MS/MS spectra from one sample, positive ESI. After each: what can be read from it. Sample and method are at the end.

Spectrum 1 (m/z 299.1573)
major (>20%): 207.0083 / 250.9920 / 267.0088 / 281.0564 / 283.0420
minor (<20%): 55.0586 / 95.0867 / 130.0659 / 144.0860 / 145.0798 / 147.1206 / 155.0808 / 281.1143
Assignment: Low-mass fragments fit 130.0659 C9H8N+, 95.0867 C7H11+. Formula: undetermined. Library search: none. RT 17.9 min.

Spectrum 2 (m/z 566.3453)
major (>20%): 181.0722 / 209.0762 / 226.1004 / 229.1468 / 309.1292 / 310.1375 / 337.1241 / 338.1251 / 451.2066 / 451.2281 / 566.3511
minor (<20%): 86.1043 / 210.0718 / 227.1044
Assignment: C28H46N5O7+; most likely C28H45N5O7 as [M+H]+. No structure assigned. The selected precursor is its M+2 isotope peak. (p = 0.70). RT 17.9 min.

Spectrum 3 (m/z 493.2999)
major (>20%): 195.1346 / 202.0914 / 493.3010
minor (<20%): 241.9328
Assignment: Tentative composition C24H45O10+. Another ion of the same compound would help confirm this. RT 17.9 min.

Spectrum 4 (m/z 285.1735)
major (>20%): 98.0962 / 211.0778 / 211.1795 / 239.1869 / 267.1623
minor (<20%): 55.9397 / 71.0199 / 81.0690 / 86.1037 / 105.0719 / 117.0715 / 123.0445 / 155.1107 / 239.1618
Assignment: Low-mass fragments fit 98.0962 C6H12N+. Candidate ion formulas, none certain: C13H25N4OS+ (score 0.14, explains 54%). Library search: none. RT 18.0 min.

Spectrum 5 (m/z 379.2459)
major (>20%): 335.2180 [C18H32NaO4+ (loss of C2H4O)] / 379.2477 [precursor]
minor (<20%): 69.0413 / 95.0528 / 135.1181 [C10H15+] / 141.0685 / 159.1112 / 185.1034 / 219.2096
Assignment: [M+Na]+ of C20H36O5; best candidate, uncertain: PGF1alpha (LMFA03010137), CCCCCC(O)C=CC1C(O)CC(O)C1CCCCCCC(=O)O. (p = 0.56). RT 18.0 min.

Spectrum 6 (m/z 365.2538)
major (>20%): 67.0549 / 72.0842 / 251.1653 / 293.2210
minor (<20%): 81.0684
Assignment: Low-mass fragments fit 67.0549 C5H7+. Candidate ion formulas, none certain: C19H33N4O3+ (score 0.20, explains 72%). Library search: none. RT 18.0 min.

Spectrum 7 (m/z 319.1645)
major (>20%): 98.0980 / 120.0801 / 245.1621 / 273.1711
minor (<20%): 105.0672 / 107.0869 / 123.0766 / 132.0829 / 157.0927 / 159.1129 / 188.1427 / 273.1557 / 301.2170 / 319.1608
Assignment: C17H23N2O4+; most likely C17H22N2O4 as [M+H]+. No structure assigned. RT 18.1 min.

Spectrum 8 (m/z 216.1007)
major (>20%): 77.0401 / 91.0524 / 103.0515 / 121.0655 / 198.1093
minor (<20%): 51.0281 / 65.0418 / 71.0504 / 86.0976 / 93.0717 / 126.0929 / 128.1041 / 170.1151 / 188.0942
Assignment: Tentative composition C13H14NO2+. The call may need more than this one scan. RT 18.1 min.

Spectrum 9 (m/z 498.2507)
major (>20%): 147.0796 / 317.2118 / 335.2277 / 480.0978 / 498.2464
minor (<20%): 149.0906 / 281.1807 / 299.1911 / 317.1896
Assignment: Candidate ion formulas, none certain: C25H40NO7S+ (score 0.16, explains 81%). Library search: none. RT 18.1 min.

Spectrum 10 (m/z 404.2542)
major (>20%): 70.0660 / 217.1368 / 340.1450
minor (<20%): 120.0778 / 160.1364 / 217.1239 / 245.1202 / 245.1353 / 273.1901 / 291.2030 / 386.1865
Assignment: Tentative composition C20H35N3NaO4+. Another ion of the same compound would help confirm this. Much of the strong signal is not assigned to this ion. RT 18.2 min.

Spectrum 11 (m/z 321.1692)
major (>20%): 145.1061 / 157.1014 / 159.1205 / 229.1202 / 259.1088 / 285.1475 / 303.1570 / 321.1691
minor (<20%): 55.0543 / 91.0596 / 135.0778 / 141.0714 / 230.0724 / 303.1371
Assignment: Precursor loses 2 H2O to 285.1475. Low-mass fragments fit 157.1014 C12H13+, 55.0543 C4H7+. Formula: undetermined. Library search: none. RT 18.2 min.

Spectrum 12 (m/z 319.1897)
major (>20%): 133.0958 / 141.0705 [C11H9+] / 143.0861 [C11H11+] / 147.1146 / 173.0968 [C12H13O+] / 183.1194 / 184.0889 [C13H12O+•] / 199.1130 [C14H15O+] / 227.1459 / 237.1288 [C17H17O+ (loss of C2H10O3)] / 241.1443 [C13H21O4+ (loss of C6H6)] / 253.1581 [C18H21O+ (loss of CH6O3)] / 255.1717 / 273.1491 [C17H21O3+ (loss of C2H6O)]
Assignment: C19H27O4+; most likely C19H26O4 as [M+H]+. No structure assigned. (p = 0.78). RT 18.3 min.

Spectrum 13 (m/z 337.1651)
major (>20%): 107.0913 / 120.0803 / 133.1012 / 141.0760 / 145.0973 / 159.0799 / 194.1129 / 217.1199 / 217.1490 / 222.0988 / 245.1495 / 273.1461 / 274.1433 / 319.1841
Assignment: Low-mass fragments fit 133.1012 C10H13+. Formula: undetermined. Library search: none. RT 18.3 min.

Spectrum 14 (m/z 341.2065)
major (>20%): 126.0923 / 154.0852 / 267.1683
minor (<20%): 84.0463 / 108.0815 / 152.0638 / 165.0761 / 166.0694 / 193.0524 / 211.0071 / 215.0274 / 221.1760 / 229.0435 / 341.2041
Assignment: Low-mass fragments fit 126.0923 C7H12NO+, 108.0815 C7H10N+. Formula: undetermined. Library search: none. RT 18.3 min.

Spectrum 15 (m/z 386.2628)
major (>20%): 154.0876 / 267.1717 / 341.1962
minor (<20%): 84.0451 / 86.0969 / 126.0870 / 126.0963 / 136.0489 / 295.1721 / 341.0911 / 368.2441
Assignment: Low-mass fragments fit 154.0876 C8H12NO2+, 86.0969 C5H12N+, 84.0451 C4H6NO+. Candidate ion formulas, none certain: C19H36N3O5+ (score 0.09, explains 71%). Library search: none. RT 18.3 min.

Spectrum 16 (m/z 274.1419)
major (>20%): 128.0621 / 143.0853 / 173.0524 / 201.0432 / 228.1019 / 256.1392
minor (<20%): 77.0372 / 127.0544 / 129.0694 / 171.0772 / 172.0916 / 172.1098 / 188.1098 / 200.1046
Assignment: Precursor loses C2H6O to 228.1019. Low-mass fragments fit 143.0853 C11H11+, 127.0544 C10H7+. Candidate ion formulas, none certain: C16H20NO3+ (score 0.46, explains 57%). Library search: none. RT 18.5 min.

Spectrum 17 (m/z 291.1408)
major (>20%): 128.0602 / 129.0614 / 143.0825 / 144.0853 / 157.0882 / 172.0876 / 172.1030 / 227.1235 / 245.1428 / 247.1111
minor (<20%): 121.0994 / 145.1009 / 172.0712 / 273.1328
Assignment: Tentative composition C16H20NO4+. The selected precursor is its M+1 isotope peak. RT 18.5 min.

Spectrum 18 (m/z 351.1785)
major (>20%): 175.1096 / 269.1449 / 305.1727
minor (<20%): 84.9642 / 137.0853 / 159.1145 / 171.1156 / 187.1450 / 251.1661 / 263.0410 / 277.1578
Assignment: Precursor loses CH2O2 to 305.1727, C6H12O6 to 171.1156. Formula: undetermined. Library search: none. RT 18.6 min.

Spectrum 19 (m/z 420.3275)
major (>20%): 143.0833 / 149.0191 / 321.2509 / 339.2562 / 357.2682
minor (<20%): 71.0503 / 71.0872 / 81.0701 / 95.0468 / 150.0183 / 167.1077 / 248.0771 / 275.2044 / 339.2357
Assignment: Low-mass fragments fit 81.0701 C6H9+, 71.0503 C4H7O+. Formula: undetermined. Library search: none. RT 18.7 min.

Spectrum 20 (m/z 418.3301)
major (>20%): 258.1868 [C17H24NO+] / 319.2308 / 364.2861 [C22H38NO3+ (loss of C4H6)] / 382.3192
minor (<20%): 79.0538 [C6H7+] / 133.1006 [C10H13+] / 146.1126 / 159.0908 / 181.0564 / 239.1719 / 294.0846 / 365.2942 [C22H39NO3+•]
Assignment: Tentative composition C26H44NO3+. (p = 0.71). RT 18.9 min.

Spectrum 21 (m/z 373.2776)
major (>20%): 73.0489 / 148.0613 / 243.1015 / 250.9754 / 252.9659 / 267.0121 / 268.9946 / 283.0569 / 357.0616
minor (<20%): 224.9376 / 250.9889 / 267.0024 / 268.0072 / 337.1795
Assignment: Formula: undetermined. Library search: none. RT 19.1 min.

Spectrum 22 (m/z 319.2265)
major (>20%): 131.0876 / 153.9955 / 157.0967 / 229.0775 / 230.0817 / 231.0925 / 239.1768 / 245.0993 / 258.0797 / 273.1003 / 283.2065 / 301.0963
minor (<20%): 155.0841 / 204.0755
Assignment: Precursor loses 2 H2O to 283.2065. Formula: undetermined. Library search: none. RT 19.1 min.

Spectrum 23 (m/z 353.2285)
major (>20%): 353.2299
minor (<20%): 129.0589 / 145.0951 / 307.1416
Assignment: Composition C18H34NaO5+; not identified further. Another ion of the same compound would help confirm this. RT 19.2 min.

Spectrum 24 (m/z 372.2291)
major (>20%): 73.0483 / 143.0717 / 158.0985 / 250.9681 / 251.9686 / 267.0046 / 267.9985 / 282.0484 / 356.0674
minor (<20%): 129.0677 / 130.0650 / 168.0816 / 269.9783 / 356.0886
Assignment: Tentative composition C21H30N3O3+. Much of the strong signal is not assigned to this ion. RT 19.3 min.

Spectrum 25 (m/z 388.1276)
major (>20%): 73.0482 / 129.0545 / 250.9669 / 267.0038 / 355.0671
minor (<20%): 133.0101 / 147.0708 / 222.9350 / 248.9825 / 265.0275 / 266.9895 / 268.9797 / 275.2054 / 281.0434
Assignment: Likely siloxane background ion. (p = 0.95). RT 19.3 min.

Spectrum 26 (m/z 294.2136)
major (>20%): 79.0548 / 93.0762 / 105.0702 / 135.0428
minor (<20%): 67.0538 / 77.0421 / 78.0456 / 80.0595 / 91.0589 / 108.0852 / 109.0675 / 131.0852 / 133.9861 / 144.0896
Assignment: Composition C18H29O3+; not identified further. The selected precursor is its M+1 isotope peak. RT 19.4 min.

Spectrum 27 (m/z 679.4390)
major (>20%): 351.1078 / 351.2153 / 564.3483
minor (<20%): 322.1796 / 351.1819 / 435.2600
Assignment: Candidate ion formulas, none certain: C38H63O10+ (score 0.17, explains 100%). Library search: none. RT 19.4 min.

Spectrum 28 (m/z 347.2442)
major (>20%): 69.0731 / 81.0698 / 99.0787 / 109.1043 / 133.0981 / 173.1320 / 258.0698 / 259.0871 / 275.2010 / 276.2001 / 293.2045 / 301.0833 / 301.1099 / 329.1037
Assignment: Low-mass fragments fit 81.0698 C6H9+. Formula: undetermined. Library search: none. RT 19.4 min.

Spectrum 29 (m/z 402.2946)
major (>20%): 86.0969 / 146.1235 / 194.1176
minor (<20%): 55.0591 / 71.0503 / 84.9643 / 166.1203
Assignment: Low-mass fragments fit 86.0969 C5H12N+, 71.0503 C4H7O+. Formula: undetermined. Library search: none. RT 19.4 min.

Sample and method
Source given for the study: vinegar
Mass spectrometer: Agilent 5977B,  TripleTOF5600
Material: commercial vinegar
Title: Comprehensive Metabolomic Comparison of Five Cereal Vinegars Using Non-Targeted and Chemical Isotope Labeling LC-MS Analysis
